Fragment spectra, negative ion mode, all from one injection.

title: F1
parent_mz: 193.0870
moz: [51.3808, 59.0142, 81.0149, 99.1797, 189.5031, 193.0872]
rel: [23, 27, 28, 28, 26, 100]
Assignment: Ion formula C11H13O3-; adduct and structure open. A better scan would help confirm this. The spectrum may be mixed. Elutes at 3.0 min. Energy setting: 40.

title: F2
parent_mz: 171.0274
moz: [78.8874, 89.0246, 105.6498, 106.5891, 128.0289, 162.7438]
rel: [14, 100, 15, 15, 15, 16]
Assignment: Ion formula probably C5H8NaO5-. Another ion of the same compound would help confirm this. Estimated probability 0.85. The spectrum may be mixed. Elutes at 3.1 min. Energy setting: 40.

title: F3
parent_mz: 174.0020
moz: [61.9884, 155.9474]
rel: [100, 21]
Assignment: Likely inorganic or metal-containing ion. Estimated probability 0.80. The spectrum may be mixed. Elutes at 3.1 min. Energy setting: 40.

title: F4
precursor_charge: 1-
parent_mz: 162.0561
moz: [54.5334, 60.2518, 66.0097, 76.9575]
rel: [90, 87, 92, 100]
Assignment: Ion formula probably C9H8NO2-. Another ion of the same compound would help confirm this. Some main peaks are unassigned, so the spectrum may be mixed. The spectrum may be mixed. Elutes at 3.2 min. Energy setting: 40.

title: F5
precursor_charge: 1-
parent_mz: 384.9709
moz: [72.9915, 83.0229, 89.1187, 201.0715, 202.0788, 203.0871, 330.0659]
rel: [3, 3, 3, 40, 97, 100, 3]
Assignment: Formula candidates: C16H11Cl2O5S- (score 0.19, explains 80%). Elutes at 3.2 min. Energy setting: 40.

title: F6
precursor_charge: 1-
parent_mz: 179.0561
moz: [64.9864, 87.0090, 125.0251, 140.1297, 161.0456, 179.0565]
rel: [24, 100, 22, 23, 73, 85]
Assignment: Ion C6H11O6-, likely [M-H]- of C6H12O6; structure open. Estimated probability 0.84. Elutes at 3.2 min. Energy setting: 30.
Candidates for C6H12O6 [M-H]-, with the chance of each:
  37% myo-Inositol, OC1C(O)C(O)C(O)C(O)C1O
  63% something else

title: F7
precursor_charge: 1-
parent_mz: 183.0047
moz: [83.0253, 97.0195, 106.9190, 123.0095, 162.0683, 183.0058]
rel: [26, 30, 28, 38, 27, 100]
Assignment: Ion formula probably C6H3N2O5-. The spectrum may be mixed. Elutes at 3.2 min. Energy setting: 40.

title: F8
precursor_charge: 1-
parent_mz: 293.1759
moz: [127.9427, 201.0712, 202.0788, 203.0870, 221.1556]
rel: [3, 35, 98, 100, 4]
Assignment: Ion formula probably C17H25O4-. Some main peaks are unassigned, so the spectrum may be mixed. Elutes at 3.2 min. Energy setting: 40.

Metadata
MS platform: Thermo Orbitrap Exploris 120
Study design: Intestinal epithelial cell-specific TIGAR knockout mice were compared with floxed control mice to test whether accumulation of 6-phosphogluconate and lactate seen in TIGAR-knockout cells is conserved in vivo. Colon tissue from three mice per genotype was analysed by untargeted metabolomics.
Preparation in this study: 25 mg colon homogenized in 80% methanol, extracted at -20°C, dried, reconstituted; HILIC (Atlantis BEH Z-HILIC) LC-MS on Orbitrap Exploris 120, negative ESI, m/z 70-1050; pooled QC.
Sample metadata: run type: pooled QC; method: QC scan range m/z 150-400; chromatography: HILIC; Atlantis Premier BEH Z-HILIC Column (2.1 × 100 mm, 1.7 μm); material: Colon
Dataset: Untargeted metabolomics of the colon tissues from TIGARf/f mice and TIGARf/fVil1-Cre mice
Repository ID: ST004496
